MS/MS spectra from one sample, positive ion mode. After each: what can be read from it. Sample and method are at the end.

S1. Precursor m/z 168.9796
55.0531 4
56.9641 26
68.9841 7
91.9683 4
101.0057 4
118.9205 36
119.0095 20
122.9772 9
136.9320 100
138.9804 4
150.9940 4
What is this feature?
Likely inorganic or metal-containing ion. Estimated probability 0.80. RT 4.3 min.

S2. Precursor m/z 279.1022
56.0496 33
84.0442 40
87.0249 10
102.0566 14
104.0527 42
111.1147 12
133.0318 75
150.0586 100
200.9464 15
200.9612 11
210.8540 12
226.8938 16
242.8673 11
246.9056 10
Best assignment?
Tentatively gamma-Glutamylmethionine, CSCCC(NC(=O)CCC(N)C(=O)O)C(=O)O (C10H18N2O5S, [M+H]+). Estimated probability 0.64. RT 4.1 min.
Peak formulas, by exact mass: 56.0496 = C3H6N+ | 84.0442 = C4H6NO+ | 104.0527 = C4H10NS+ | 133.0318 = C5H9O2S+ | 150.0586 = C5H12NO2S+
Chance of each structure for C10H18N2O5S [M+H]+: gamma-Glutamylmethionine, CSCCC(NC(=O)CCC(N)C(=O)O)C(=O)O, p=0.64 | other, p=0.36

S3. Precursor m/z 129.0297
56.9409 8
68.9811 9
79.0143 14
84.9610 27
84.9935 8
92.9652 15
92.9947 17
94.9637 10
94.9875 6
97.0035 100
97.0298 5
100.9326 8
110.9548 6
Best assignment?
Candidate ion formulas, none certain: C4H5N2O3+ (score 0.08, explains 24%). Mass differences fit CH4O to 97.0035. RT 4.6 min.

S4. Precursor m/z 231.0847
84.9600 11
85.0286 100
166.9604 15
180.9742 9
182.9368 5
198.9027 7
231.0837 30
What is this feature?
Tentative composition C8H16NaO6+. Estimated probability 0.58. RT 4.3 min.
Peak formulas, by exact mass: 85.0286 = C4H5O2+ | 231.0837 = precursor
Chance of each structure for C8H16O6 [M+Na]+: Eleutheroside C, CCOC1OC(CO)C(O)C(O)C1O, p=0.38 | other, p=0.62

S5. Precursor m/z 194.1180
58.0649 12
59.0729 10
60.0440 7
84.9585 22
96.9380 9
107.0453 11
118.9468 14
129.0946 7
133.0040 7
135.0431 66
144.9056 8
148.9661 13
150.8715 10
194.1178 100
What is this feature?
Likely formula C11H15NO2 ([M+H]+, ion C11H16NO2+). RT 4.3 min.

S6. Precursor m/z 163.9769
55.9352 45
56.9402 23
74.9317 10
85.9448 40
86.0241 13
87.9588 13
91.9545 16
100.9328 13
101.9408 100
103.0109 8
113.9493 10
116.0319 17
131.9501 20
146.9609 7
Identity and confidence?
Likely inorganic or metal-containing ion. Estimated probability 0.80. RT 4.5 min.

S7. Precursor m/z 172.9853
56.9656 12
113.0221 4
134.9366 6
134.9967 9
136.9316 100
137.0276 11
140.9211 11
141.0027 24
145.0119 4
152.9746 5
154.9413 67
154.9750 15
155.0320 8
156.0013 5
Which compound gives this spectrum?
Likely inorganic or metal-containing ion. Estimated probability 0.80. RT 3.9 min.

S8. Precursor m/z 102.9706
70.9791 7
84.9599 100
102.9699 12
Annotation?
Likely inorganic or metal-containing ion. Estimated probability 0.80. RT 4.0 min.

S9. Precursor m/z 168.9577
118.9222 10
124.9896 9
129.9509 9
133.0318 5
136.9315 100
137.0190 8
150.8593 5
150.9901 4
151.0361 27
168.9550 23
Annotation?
Likely inorganic or metal-containing ion. Estimated probability 0.80. RT 4.2 min.

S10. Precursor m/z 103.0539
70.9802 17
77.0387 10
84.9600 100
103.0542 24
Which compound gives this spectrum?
Tentative composition C8H7+. Possibly formed in the source. Some main peaks are unassigned, so the spectrum may be mixed. RT 4.2 min.

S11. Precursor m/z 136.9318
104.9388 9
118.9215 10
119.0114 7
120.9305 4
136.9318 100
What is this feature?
Likely inorganic or metal-containing ion. This scan alone may not settle the call. Estimated probability 0.74. RT 4.6 min.

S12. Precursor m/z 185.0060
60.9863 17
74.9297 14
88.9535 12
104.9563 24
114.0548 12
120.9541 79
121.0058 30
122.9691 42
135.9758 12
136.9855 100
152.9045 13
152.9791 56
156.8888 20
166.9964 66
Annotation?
Likely inorganic or metal-containing ion. Estimated probability 0.80. RT 4.1 min.

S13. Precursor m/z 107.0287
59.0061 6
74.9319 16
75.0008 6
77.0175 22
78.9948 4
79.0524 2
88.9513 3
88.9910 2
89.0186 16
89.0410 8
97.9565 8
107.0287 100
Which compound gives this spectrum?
Mass differences fit H2O to 89.0186, CH2O to 77.0175. RT 4.2 min.

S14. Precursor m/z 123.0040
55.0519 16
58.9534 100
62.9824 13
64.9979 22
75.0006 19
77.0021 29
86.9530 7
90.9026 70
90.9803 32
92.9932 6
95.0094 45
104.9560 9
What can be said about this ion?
Likely inorganic or metal-containing ion. This scan alone may not settle the call. Estimated probability 0.74. RT 3.9 min.

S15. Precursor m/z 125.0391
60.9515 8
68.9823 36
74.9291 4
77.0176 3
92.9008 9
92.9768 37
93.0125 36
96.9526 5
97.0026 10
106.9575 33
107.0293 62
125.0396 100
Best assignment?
Probably not a sample metabolite as such: aluminium adduct ion, AlC2H10O4+. Estimated probability 0.79. RT 4.4 min.

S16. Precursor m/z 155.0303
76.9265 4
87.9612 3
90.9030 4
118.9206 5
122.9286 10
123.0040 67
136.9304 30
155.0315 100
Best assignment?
Likely inorganic or metal-containing ion. This scan alone may not settle the call. Estimated probability 0.75. RT 4.5 min.

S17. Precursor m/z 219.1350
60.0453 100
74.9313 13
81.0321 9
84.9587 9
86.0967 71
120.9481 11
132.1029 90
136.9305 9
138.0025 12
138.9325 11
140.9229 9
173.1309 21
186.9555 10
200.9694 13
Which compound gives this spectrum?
[M+H]+ of C9H18N2O4; probably Serylleucine, CC(C)CC(NC(=O)C(N)CO)C(=O)O or a near isomer. Likely class: Carboxylic acids and derivatives. This scan alone may not settle the call. Estimated probability 0.70. RT 4.3 min.
Peak formulas, by exact mass: 60.0453 = C2H6NO+ | 86.0967 = C5H12N+ | 132.1029 = C6H14NO2+ (C3H5NO2 lost)
Chance of each structure for C9H18N2O4 [M+H]+: Serylleucine, CC(C)CC(NC(=O)C(N)CO)C(=O)O, p=0.70 | CC(C)CC(NC(=O)C(O)CN)C(=O)O, p=0.07 | Ser-Ile, CCC(C)C(NC(=O)C(N)CO)C(=O)O, p=0.04 | other, p=0.19

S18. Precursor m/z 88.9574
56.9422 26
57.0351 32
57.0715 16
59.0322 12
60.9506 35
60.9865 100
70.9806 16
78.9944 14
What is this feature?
Likely inorganic or metal-containing ion. Estimated probability 0.80. RT 3.8 min.

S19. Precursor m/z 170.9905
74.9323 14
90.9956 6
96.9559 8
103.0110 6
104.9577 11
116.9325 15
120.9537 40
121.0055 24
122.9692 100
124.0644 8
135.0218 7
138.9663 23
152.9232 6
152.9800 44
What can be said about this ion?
Likely inorganic or metal-containing ion. Estimated probability 0.80. RT 4.6 min.

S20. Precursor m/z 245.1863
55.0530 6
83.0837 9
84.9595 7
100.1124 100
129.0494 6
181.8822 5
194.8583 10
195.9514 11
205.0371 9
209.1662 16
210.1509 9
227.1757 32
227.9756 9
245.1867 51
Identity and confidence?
Likely formula C12H24N2O3 ([M+H]+, ion C12H25N2O3+). This scan alone may not settle the call. Estimated probability 0.73. RT 4.7 min.
Peak formulas, by exact mass: 100.1124 = C6H14N+ | 209.1662 = C12H21N2O+ (2 H2O lost) | 227.1757 = C12H23N2O2+ (H2O lost) | 245.1867 = precursor

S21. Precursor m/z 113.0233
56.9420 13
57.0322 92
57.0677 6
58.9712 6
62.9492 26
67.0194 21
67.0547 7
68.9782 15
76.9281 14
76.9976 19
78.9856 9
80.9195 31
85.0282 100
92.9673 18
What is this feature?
Likely formula C5H4O3 ([M+H]+, ion C5H5O3+). RT 4.2 min.

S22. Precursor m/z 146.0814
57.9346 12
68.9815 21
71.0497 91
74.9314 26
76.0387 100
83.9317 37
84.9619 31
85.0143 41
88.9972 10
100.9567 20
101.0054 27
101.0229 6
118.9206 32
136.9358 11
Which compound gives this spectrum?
Tentatively N-butyrylglycine, CCCC(=O)NCC(=O)O (C6H11NO3, [M+H]+). Some main peaks are unassigned, so the spectrum may be mixed. RT 4.1 min.

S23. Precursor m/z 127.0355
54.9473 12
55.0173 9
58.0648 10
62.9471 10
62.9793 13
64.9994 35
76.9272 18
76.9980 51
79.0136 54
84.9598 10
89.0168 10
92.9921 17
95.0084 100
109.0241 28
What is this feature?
Probably not a sample metabolite as such: magnesium adduct ion, MgC3H7N2O2+. Estimated probability 0.71. RT 4.0 min.

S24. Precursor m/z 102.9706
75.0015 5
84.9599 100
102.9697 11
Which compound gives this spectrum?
Likely inorganic or metal-containing ion. Estimated probability 0.80. RT 4.5 min.

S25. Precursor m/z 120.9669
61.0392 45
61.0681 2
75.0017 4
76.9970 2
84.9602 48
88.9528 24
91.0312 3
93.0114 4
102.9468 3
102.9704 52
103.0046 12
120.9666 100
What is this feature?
Likely inorganic or metal-containing ion. Estimated probability 0.80. RT 3.9 min.

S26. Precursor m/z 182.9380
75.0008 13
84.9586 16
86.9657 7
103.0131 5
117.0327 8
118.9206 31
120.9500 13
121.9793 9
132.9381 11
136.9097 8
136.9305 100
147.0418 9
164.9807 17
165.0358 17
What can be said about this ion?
Tentative composition C5H2ClNaO2P+. This scan alone may not settle the call. Some main peaks are unassigned, so the spectrum may be mixed. RT 3.9 min.

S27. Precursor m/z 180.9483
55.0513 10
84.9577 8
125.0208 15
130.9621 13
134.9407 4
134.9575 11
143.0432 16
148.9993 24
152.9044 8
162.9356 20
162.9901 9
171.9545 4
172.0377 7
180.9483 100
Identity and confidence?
Likely inorganic or metal-containing ion. This scan alone may not settle the call. Estimated probability 0.78. RT 3.9 min.

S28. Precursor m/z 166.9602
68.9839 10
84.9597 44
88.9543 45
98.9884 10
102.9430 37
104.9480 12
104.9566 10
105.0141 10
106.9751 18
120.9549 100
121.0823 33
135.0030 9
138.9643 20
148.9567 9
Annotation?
Likely inorganic or metal-containing ion. Estimated probability 0.80. RT 4.3 min.

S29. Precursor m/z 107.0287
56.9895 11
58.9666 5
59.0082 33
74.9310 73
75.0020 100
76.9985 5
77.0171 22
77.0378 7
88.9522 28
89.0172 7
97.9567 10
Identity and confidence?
Mass differences fit CH2O to 77.0171, CH4O to 75.0020. RT 4.7 min.

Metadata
Source: Mus musculus
MS platform: 6545 Q-TOF LC/MS
Material: bronchoalveolar lavage fluid
Treatment: IL-4 engineered extracellular vesicles
Extract: chloroform-methanol-water (1:3:1)
Health: ARDS (acute respiratory distress syndrome)
Latitude and longitude as deposited: 40.00 N, 83.02 W
Title: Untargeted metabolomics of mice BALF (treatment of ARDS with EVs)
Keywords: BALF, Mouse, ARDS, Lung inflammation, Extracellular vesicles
